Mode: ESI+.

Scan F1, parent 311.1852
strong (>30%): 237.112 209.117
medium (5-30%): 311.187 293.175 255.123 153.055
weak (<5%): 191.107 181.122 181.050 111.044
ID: C17H27O5+; most likely C17H26O5 as [M+H]+. No structure assigned. Estimated probability 0.83. It comes off at 9.2 min.
Fragment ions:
m/z 111.044 C6H7O2+
m/z 153.055 C8H9O3+
m/z 181.050 C9H9O4+
m/z 191.107 C12H15O2+
m/z 209.117 C12H17O3+
m/z 237.112 C13H17O4+ (loss of C4H10O)
m/z 255.123 C13H19O5+ (loss of C4H8)
m/z 293.175 C17H25O4+ (loss of H2O)
m/z 311.187 C17H27O5+ (precursor)

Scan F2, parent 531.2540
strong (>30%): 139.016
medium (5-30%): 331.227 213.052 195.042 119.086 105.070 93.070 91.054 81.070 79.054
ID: By mass alone: 119.086 C9H11+, 105.070 C8H9+, 93.070 C7H9+, 91.054 C7H7+, 81.070 C6H9+, 79.054 C6H7+. Commonly read as 91.054 (benzyl or tropylium), though other structures fit. Formula candidates: C26H44O7PS+, score 0.10. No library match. It comes off at 9.2 min.

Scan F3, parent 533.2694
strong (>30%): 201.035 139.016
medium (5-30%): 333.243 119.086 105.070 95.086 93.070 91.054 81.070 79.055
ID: By mass alone: 119.086 C9H11+, 105.070 C8H9+, 95.086 C7H11+, 93.070 C7H9+, 91.054 C7H7+, 81.070 C6H9+, 79.055 C6H7+. Formula: undetermined. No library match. It comes off at 9.2 min.

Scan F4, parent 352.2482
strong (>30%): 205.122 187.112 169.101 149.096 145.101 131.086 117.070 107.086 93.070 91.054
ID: Tentatively the lipid FA 20:5;O2 (C20H30O4, [M+NH4]+). Estimated probability 0.52. It comes off at 9.3 min.
Fragment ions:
m/z 91.054 C7H7+
m/z 93.070 C7H9+
m/z 107.086 C8H11+
m/z 117.070 C9H9+
m/z 149.096 C10H13O+
m/z 169.101 C13H13+
m/z 187.112 C13H15O+
m/z 205.122 C13H17O2+

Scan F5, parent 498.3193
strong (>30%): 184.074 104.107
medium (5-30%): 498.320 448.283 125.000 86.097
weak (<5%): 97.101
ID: Tentatively the lipid LPC 15:0;O (C23H48NO8P, [M+H]+). Estimated probability 0.88. It comes off at 9.3 min.
Fragment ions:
m/z 86.097 C5H12N+
m/z 104.107 C5H14NO+
m/z 125.000 C2H6O4P+
m/z 184.074 C5H15NO4P+
m/z 448.283 C22H43NO6P+ (loss of CH6O2)
m/z 498.320 C23H49NO8P+ (precursor)

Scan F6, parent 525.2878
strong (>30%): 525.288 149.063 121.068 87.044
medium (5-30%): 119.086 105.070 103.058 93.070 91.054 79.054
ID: Formula candidates: C28H45O7S+, score 0.70. Top candidate: [M+H]+ of C28H44O7S. Assuming C28H45O7S+: main product ions: 149.063 C6H13O2S+, 121.068 C5H13OS+, 119.086 C9H11+, 105.070 C8H9+, 103.058 C5H11S+, 93.070 C7H9+, 91.054 C7H7+, 87.044 C4H7O2+, 79.054 C6H7+. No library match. It comes off at 9.3 min.

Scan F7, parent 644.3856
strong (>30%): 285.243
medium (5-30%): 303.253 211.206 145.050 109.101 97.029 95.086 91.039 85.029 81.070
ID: Tentative composition C29H58NO14+. It comes off at 9.3 min.
Fragment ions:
m/z 81.070 C6H9+
m/z 85.029 C4H5O2+
m/z 91.039 C3H7O3+
m/z 95.086 C7H11+
m/z 97.029 C5H5O2+
m/z 109.101 C8H13+
m/z 145.050 C6H9O4+
m/z 211.206 C14H27O+
m/z 285.243 C17H33O3+
m/z 303.253 C17H35O4+

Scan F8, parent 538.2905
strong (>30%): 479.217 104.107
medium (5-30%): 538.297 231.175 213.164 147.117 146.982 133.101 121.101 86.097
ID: Tentative composition C26H46NNaO7P+. Estimated probability 0.65. It comes off at 9.4 min.
Fragment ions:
m/z 86.097 C5H12N+
m/z 104.107 C5H14NO+
m/z 146.982 C2H5NaO4P+
m/z 147.117 C11H15+
m/z 213.164 C16H21+
m/z 231.175 C16H23O+
m/z 479.217 C23H37NaO7P+ (loss of C3H9N)
m/z 538.297 C26H46NNaO7P+ (precursor)

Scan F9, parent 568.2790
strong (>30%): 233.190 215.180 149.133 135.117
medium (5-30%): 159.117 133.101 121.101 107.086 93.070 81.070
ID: Tentatively the lipid SQMG 16:3 (C25H42O11S, [M+NH4]+). Estimated probability 0.73. It comes off at 9.4 min.
Fragment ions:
m/z 81.070 C6H9+
m/z 93.070 C7H9+
m/z 107.086 C8H11+
m/z 135.117 C10H15+
m/z 149.133 C11H17+
m/z 159.117 C12H15+
m/z 215.180 C16H23+
m/z 233.190 C16H25O+

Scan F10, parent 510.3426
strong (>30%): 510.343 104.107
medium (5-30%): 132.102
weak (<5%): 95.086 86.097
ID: Likely LDGCC 18:4, CCC=CCC=CCC=CCC=CCCCCC(=O)OCC(O)COC(OCC[N+](C)(C)C)C(=O)[O-] or a close isomer (C28H47NO7, [M+H]+). Class: Fatty Acyls. Estimated probability 0.77. It comes off at 9.4 min.
Fragment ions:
m/z 104.107 C5H14NO+
m/z 132.102 C6H14NO2+
m/z 510.343 C28H48NO7+ (precursor)
Ranked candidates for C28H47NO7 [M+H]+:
LDGCC 18:4, CCC=CCC=CCC=CCC=CCCCCC(=O)OCC(O)COC(OCC[N+](C)(C)C)C(=O)[O-] 0.77
other 0.23

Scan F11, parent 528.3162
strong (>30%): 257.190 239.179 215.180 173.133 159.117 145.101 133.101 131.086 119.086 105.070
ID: Tentative composition C27H46NO9+. Estimated probability 0.60. It comes off at 9.5 min.
Fragment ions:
m/z 105.070 C8H9+
m/z 119.086 C9H11+
m/z 159.117 C12H15+
m/z 173.133 C13H17+
m/z 215.180 C16H23+
m/z 239.179 C18H23+
m/z 257.190 C18H25O+

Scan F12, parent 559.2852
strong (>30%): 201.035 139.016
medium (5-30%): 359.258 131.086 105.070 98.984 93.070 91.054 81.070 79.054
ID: Tentative composition C28H48O7PS+. Estimated probability 0.85. It comes off at 9.5 min.
Fragment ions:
m/z 79.054 C6H7+
m/z 81.070 C6H9+
m/z 91.054 C7H7+
m/z 93.070 C7H9+
m/z 98.984 H4O4P+
m/z 105.070 C8H9+
m/z 139.016 C3H8O4P+
m/z 359.258 C23H35O3+

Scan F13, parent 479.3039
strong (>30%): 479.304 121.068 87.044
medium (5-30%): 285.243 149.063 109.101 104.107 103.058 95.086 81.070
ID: By mass alone: 109.101 C8H13+, 104.107 C5H14NO+, 95.086 C7H11+, 87.044 C4H7O2+, 81.070 C6H9+. Commonly read as 104.107 (choline), though other structures fit. Formula: undetermined. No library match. It comes off at 9.6 min.

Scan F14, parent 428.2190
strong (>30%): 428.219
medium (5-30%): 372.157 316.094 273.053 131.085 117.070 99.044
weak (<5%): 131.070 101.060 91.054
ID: Likely metal adduct ion. Estimated probability 0.66. It comes off at 9.6 min.

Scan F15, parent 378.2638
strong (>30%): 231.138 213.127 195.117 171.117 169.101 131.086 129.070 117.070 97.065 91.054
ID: C22H36NO4+; most likely C22H32O4 as [M+NH4]+. No structure assigned. Estimated probability 0.85. It comes off at 9.6 min.
Fragment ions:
m/z 91.054 C7H7+
m/z 97.065 C6H9O+
m/z 117.070 C9H9+
m/z 129.070 C10H9+
m/z 169.101 C13H13+
m/z 171.117 C13H15+
m/z 195.117 C15H15+
m/z 231.138 C15H19O2+
Ranked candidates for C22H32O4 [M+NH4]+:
Iloprost, CC#CCC(C)C(O)C=CC1C(O)CC2CC(=CCCCC(=O)O)CC21 0.44
other 0.56

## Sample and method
Source given for the study: Ocean Environmental Samples
Instrument: Q Exactive
Setting: ocean, CCE P2107 cruise
Method: Q Exactive
Title: 220420 CCEP2107JA EnvMetabOrbi
